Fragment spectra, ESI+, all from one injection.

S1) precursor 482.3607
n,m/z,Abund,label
1,482.3563,110,
2,480.3458,999,
3,240.1000,285,C8H19NO5P+
4,185.0768,55,
5,184.0737,990,C5H15NO4P+
6,181.0263,285,C5H10O5P+
7,166.0632,77,C5H13NO3P+
8,125.0002,463,C2H6O4P+
9,104.1077,546,C5H14NO+
10,86.0974,153,C5H12N+
Interpretation: Likely the lipid LPC O-16:0 (C24H52NO6P, [M+H]+). Estimated probability 0.74. Retention 7.2 min.

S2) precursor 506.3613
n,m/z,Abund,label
1,506.3610,999,precursor
2,240.1005,293,C8H19NO5P+
3,185.0768,59,
4,184.0740,896,C5H15NO4P+
5,181.0267,320,C5H10O5P+
6,166.0634,118,C5H13NO3P+
7,125.0005,360,C2H6O4P+
8,105.1110,52,
9,104.1078,608,C5H14NO+
10,86.0982,127,
Interpretation: A weak lead: LPC O-18:2, C26H52NO6P, [M+H]+. Estimated probability 0.51. Retention 7.4 min.

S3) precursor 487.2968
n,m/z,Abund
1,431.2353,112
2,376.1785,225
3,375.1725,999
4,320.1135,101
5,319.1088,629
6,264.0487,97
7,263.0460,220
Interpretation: Tentative composition C29H44O4P+. A better scan would help confirm this. Retention 8.0 min.

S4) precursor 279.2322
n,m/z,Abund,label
1,279.2330,205,precursor
2,147.1178,96,C11H15+ loss of C7H16O2
3,123.1169,277,C9H15+ loss of C9H16O2
4,121.1001,117,
5,109.1012,649,C8H13+ loss of C10H18O2
6,107.0858,182,C8H11+ loss of C10H20O2
7,95.0864,999,C7H11+ loss of C11H20O2
8,93.0714,162,
9,81.0709,722,C6H9+ loss of C12H22O2
10,67.0548,144,C5H7+
Interpretation: Likely the lipid FA 18:3 (C18H30O2, [M+H]+). Estimated probability 0.82. Retention 8.2 min.

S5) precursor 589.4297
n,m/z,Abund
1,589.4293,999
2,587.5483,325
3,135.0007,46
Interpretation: Ion formula C30H62NaO9+; adduct and structure open. Another ion of the same compound would help confirm this. Retention 8.4 min.

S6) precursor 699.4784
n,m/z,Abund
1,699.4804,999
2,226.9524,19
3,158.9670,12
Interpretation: Tentative composition C39H70O8P+. The selected precursor is its M+2 isotope peak. Retention 9.4 min.

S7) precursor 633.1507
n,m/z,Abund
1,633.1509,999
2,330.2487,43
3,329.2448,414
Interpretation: Reads as siloxane background ion. A better scan would help confirm this. Estimated probability 0.93. Retention 9.5 min.

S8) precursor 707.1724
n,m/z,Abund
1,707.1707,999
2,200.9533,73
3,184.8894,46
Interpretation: Reads as siloxane background ion. A better scan would help confirm this. Estimated probability 0.93. Retention 10.0 min.

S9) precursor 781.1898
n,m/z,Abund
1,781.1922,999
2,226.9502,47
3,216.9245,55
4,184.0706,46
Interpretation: Reads as siloxane background ion. A better scan would help confirm this. Estimated probability 0.93. Retention 10.4 min.

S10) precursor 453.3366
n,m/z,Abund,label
1,453.3374,151,precursor
2,216.9255,72,
3,205.0495,48,
4,188.0448,85,
5,187.0371,999,C9H8NaO3+
6,184.8910,146,
7,152.9671,57,
Interpretation: Tentative composition C28H46NaO3+. Estimated probability 0.58. Retention 10.7 min.
Candidates for C28H46O3 [M+Na]+, with the chance of each: 11% Cc1c(O)cc2c(c1C=O)OC(C)(CCCC(C)CCCC(C)CCCC(C)C)CC2; 10% Cc1cc(O)c(C=O)c2c1OC(C)(CCCC(C)CCCC(C)CCCC(C)C)CC2; 6% CC(=O)c1c(O)ccc2c1OC(C)(CCCC(C)CCCC(C)CCCC(C)C)CC2; 4% CC(=O)c1cc2c(cc1O)OC(C)(CCCC(C)CCCC(C)CCCC(C)C)CC2; 69% none of these

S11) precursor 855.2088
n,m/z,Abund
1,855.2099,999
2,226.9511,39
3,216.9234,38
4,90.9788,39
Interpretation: Reads as siloxane background ion. A better scan would help confirm this. Estimated probability 0.93. Retention 10.9 min.

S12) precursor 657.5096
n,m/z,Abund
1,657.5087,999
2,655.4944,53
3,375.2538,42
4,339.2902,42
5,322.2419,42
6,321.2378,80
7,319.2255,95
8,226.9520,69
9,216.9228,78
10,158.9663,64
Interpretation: Ion formula C39H70NaO6+; adduct and structure open. A better scan would help confirm this. Retention 11.0 min.

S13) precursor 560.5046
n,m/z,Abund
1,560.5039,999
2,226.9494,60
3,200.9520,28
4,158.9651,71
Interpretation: Tentative composition C36H66NO3+. A better scan would help confirm this. Retention 11.3 min.

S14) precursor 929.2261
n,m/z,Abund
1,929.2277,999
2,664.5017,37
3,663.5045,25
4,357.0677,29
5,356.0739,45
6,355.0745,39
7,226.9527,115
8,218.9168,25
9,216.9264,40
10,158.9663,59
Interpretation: Reads as siloxane background ion. A better scan would help confirm this. Estimated probability 0.93. Retention 11.4 min.

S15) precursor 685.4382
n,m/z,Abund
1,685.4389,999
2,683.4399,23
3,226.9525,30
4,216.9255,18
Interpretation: Ion formula C42H63NaO4P+; adduct and structure open. Another ion of the same compound would help confirm this. Retention 11.6 min.

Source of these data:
Source given for the study: food metagenome
Instrument: maXis
Study design: A reference collection of about 3500 food and beverage samples from the Global FoodOmics Project, analysed by untargeted LC-MS/MS to support a food-specific spectral search tool. The runs are not arranged as a controlled experiment with comparison groups.
Extract: ethanol
Material: food and beverage
Method: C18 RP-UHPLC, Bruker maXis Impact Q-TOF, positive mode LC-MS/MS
Project: Global Foodomics dataset 3500
